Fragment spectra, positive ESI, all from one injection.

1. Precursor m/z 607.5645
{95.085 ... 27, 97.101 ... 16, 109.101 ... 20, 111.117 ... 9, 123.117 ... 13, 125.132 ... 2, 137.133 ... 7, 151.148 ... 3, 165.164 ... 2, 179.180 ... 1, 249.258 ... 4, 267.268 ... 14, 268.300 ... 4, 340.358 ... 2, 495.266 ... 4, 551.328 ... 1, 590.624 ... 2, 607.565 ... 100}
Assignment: Composition C39H75O4+; not identified further. Confidence 1.00. RT = 24.9 min.
Fragment ions: 607.565: precursor; 267.268: C18H35O+; 249.258: C18H33+; 179.180: C13H23+; 165.164: C12H21+; 151.148: C11H19+; 137.133: C10H17+; 125.132: C9H17+; 123.117: C9H15+; 111.117: C8H15+; 109.101: C8H13+; 97.101: C7H13+; 95.085: C7H11+

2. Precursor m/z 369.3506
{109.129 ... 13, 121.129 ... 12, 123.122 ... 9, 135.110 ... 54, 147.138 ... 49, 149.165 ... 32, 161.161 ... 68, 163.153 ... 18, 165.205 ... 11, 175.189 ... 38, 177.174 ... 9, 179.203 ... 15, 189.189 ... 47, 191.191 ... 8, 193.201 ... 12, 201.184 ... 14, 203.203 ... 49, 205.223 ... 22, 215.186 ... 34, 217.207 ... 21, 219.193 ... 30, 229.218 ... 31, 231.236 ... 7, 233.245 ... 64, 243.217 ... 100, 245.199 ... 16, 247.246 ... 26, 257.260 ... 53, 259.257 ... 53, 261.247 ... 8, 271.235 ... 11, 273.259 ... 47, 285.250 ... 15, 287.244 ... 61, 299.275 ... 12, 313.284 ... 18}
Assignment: Tentative composition C27H45+. A better scan would help confirm this. Some main peaks are unassigned, so the spectrum may be mixed. RT = 25.1 min

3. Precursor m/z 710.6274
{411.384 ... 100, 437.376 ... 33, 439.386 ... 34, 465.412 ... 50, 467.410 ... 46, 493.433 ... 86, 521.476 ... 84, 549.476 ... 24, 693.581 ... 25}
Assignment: Composition C43H84NO6+; not identified further. A better scan would help confirm this. RT = 25.1 min

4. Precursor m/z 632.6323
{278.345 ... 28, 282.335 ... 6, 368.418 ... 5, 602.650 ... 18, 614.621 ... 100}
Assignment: Tentative composition C42H82NO2+. Confidence 0.72. RT = 25.0 min.
Fragment ions: 614.621: C42H80NO+

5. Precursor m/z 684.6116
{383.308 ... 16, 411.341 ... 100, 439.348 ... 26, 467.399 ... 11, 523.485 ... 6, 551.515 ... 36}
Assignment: Tentative composition C41H82NO6+. Some main peaks are unassigned, so the spectrum may be mixed. RT = 25.3 min

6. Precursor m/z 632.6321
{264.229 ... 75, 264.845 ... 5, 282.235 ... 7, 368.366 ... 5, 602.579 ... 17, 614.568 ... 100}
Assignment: Composition C42H82NO2+; not identified further. A better scan would help confirm this. Some main peaks are unassigned, so the spectrum may be mixed. RT = 25.3 min

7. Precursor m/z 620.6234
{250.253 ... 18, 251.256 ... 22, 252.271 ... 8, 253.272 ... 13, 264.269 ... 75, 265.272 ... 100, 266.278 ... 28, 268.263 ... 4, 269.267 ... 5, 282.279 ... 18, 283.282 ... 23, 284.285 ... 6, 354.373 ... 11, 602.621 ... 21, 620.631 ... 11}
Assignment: Tentative composition C41H80NO2+. The selected precursor is its M+2 isotope peak. RT = 24.8 min

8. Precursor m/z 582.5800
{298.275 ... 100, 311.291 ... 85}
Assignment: Tentative composition C37H76NO3+. Confidence 0.72. RT = 24.8 min.
Fragment ions: 298.275: C18H36NO2+

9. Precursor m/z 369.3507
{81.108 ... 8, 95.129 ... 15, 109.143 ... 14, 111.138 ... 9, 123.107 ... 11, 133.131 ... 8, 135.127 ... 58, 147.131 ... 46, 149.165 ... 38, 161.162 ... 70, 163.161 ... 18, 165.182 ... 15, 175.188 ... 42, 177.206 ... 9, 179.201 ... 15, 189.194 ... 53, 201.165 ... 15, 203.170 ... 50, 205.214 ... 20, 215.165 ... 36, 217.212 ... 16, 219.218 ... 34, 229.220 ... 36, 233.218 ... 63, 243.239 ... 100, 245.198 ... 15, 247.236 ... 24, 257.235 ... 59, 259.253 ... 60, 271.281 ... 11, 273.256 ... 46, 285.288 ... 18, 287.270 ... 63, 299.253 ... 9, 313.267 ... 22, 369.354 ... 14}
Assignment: Composition C27H45+; not identified further. A better scan would help confirm this. Some main peaks are unassigned, so the spectrum may be mixed. RT = 24.9 min

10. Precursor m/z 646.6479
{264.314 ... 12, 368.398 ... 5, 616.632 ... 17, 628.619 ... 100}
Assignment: Composition C43H84NO2+; not identified further. A better scan would help confirm this. RT = 25.4 min

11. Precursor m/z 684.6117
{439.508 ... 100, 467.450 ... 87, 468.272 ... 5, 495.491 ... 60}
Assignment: Composition C41H82NO6+; not identified further. A better scan would help confirm this. RT = 25.0 min

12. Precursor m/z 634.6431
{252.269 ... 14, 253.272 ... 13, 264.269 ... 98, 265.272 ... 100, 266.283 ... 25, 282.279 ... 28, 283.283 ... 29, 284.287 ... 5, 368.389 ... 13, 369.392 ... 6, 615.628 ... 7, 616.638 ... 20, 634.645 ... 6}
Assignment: Likely inorganic or metal-containing ion. A better scan would help confirm this. Confidence 0.78. RT = 25.1 min

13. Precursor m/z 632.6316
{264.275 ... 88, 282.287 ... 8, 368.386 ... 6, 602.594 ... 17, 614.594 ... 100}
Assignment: Tentative composition C42H82NO2+. A better scan would help confirm this. RT = 25.1 min

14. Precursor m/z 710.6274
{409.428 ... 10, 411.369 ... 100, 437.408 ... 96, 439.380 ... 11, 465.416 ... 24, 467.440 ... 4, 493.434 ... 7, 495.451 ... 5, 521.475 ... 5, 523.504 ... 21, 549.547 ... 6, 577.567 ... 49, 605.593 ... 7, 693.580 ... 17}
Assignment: Tentative composition C43H84NO6+. A better scan would help confirm this. RT = 25.3 min

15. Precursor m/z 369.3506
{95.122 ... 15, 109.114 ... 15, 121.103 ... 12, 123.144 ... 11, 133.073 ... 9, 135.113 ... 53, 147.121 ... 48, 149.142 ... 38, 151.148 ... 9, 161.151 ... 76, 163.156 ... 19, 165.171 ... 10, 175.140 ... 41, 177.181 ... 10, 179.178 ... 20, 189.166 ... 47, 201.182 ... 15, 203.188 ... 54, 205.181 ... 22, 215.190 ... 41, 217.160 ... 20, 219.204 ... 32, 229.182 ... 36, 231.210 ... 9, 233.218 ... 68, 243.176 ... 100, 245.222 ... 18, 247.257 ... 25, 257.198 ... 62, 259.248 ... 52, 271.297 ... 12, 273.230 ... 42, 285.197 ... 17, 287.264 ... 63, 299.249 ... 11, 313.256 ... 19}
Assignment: Tentative composition C27H45+. A better scan would help confirm this. Some main peaks are unassigned, so the spectrum may be mixed. RT = 25.3 min

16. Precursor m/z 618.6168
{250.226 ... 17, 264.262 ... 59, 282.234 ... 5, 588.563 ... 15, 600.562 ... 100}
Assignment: Composition C41H80NO2+; not identified further. A better scan would help confirm this. Some main peaks are unassigned, so the spectrum may be mixed. RT = 24.9 min

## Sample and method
Sample origin: Homo sapiens
Study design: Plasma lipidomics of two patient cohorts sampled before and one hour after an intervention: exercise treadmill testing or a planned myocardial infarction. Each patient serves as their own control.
Run details: method: LC-MS positive mode, Orbitrap Velos, CSH column; material: plasma; extract: modified Folch chloroform/methanol
Dataset: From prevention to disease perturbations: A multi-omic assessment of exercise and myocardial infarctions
